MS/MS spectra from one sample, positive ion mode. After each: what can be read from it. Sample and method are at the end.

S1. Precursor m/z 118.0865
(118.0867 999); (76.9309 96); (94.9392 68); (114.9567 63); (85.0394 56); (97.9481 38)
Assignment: Composition C5H12NO2+; not identified further. RT = 12.4 min

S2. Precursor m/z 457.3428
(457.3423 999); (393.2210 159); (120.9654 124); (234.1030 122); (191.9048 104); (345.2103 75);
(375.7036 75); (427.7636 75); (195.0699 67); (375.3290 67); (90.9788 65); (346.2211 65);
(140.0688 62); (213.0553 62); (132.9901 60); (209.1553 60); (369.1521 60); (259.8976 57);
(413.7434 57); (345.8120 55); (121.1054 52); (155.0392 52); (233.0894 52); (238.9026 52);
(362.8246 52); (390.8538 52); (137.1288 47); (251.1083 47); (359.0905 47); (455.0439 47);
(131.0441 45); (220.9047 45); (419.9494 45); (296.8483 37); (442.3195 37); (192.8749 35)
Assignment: Best ion formula, uncertain: C24H51NaO4P+. RT = 12.4 min

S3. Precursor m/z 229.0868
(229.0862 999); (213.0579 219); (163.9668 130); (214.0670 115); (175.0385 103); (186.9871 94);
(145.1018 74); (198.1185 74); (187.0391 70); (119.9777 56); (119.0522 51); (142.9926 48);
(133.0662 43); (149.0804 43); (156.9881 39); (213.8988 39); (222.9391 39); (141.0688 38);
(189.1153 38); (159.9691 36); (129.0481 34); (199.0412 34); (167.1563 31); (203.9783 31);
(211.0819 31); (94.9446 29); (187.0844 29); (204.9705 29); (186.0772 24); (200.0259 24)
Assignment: Composition C14H13O3+; not identified further. A better scan would help confirm this. RT = 12.3 min

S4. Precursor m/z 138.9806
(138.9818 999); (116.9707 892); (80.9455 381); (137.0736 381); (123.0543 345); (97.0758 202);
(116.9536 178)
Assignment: Likely inorganic or metal-containing ion. A better scan would help confirm this. RT = 12.7 min

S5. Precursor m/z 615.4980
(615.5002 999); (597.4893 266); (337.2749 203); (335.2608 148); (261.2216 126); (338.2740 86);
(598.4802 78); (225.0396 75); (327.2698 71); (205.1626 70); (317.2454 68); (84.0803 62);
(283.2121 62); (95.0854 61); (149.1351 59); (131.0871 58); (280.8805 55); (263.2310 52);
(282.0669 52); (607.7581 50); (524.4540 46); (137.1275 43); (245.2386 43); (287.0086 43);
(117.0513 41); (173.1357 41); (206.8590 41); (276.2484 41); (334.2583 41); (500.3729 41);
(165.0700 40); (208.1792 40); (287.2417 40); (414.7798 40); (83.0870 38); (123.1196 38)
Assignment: Mass differences fit H2O to 597.4893. Low-mass fragments fit 95.0854 C7H11+, 84.0803 C5H10N+. Possible markers: 84.0803 (lysine or pipecolate immonium). No confident formula. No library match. RT = 12.6 min

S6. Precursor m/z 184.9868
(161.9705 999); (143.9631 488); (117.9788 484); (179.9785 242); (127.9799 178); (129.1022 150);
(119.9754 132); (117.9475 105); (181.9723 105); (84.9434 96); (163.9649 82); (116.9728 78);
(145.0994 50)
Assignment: Likely inorganic or metal-containing ion. RT = 12.8 min

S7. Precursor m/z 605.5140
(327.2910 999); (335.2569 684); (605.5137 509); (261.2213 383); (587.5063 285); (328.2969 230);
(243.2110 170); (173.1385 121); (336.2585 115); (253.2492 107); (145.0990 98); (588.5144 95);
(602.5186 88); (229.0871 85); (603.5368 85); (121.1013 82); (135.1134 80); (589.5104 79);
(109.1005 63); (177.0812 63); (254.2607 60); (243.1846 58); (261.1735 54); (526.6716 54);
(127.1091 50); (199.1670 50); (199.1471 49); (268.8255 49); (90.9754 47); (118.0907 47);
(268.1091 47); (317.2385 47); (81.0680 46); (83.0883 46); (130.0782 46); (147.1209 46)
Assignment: Likely formula C38H68O5 ([M+H]+, ion C38H69O5+). Likely class: Glycerolipids. RT = 12.5 min.
Annotated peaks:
  109.1005 = C8H13+
  121.1013 = C9H13+
  199.1471 = C15H19+
  243.2110 = C18H27+
  261.2213 = C18H29O+
  327.2910 = C20H39O3+
  335.2569 = C21H35O3+
  587.5063 = C38H67O4+ loss of H2O
  605.5137 = C38H69O5+ (precursor)

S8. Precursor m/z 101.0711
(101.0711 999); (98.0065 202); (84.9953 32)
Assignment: Composition C4H9N2O+; not identified further. RT = 12.8 min

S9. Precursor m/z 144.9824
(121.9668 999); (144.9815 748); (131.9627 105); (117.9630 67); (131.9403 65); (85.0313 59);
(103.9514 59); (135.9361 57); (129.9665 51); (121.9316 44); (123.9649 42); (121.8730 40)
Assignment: Likely inorganic or metal-containing ion. RT = 12.8 min

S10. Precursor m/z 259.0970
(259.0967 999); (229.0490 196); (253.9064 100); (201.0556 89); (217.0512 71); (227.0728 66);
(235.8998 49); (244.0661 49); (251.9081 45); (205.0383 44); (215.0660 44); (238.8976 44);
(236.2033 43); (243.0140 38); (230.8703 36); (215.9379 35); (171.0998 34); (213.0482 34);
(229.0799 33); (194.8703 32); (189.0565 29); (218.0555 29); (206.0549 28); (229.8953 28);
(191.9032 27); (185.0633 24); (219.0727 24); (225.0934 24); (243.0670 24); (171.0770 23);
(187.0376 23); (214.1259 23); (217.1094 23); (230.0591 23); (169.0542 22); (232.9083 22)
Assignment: Best ion formula, uncertain: C15H15O4+. RT = 12.4 min

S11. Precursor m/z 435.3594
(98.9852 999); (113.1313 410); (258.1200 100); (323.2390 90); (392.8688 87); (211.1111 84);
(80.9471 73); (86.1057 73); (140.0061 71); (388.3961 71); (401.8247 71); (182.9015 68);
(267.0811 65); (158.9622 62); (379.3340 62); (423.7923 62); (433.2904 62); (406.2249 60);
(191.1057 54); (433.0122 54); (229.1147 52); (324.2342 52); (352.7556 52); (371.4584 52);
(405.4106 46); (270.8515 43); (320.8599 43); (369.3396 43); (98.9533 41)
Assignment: [M+H]+ of C24H51O4P; best candidate, uncertain: Tris(2-ethylhexyl)phosphate, CCCCC(CC)COP(=O)(OCC(CC)CCCC)OCC(CC)CCCC. RT = 12.3 min.
Possible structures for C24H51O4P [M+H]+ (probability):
  Tris(2-ethylhexyl)phosphate, CCCCC(CC)COP(=O)(OCC(CC)CCCC)OCC(CC)CCCC 61%
  something else 39%
Annotated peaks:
  98.9852 = H4O4P+
  113.1313 = C8H17+
  379.3340 = C21H48O3P+ loss of C3H4O

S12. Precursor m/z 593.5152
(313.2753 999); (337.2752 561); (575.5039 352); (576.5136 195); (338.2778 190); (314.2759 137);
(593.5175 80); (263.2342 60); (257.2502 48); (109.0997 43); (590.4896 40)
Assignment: Best ion formula, uncertain: C37H69O5+. RT = 12.6 min.
Annotated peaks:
  109.0997 = C8H13+
  263.2342 = C18H31O+
  313.2753 = C19H37O3+
  337.2752 = C21H37O3+
  575.5039 = C37H67O4+ loss of H2O

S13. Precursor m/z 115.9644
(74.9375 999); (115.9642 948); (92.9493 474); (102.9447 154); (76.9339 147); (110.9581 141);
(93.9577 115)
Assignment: Likely inorganic or metal-containing ion. RT = 12.3 min

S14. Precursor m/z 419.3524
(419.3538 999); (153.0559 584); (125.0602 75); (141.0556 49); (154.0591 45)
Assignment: Best ion formula, uncertain: C27H47O3+. A better scan would help confirm this. RT = 12.4 min

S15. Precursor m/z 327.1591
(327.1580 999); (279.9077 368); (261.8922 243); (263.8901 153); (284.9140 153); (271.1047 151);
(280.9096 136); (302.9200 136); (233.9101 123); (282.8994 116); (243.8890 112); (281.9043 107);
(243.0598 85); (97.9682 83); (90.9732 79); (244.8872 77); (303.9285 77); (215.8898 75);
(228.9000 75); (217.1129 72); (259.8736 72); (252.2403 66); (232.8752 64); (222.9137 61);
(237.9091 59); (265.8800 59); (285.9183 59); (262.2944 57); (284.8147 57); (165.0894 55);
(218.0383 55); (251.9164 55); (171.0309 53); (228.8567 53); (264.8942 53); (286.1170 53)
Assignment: Best ion formula, uncertain: C20H23O4+. A better scan would help confirm this. Much of the strong signal is not assigned to this ion. RT = 12.7 min

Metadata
Organism or sample type: Citrus sinensis
MS platform: maXis 4G
Preparation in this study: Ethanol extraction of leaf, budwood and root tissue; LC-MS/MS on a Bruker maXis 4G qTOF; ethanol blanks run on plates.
Run details: disease rating: 3; setting: orchard grove; strain: Hamlin scion; genotype: rootstock Swingle; material: Leaf; extract: ethanol
Dataset: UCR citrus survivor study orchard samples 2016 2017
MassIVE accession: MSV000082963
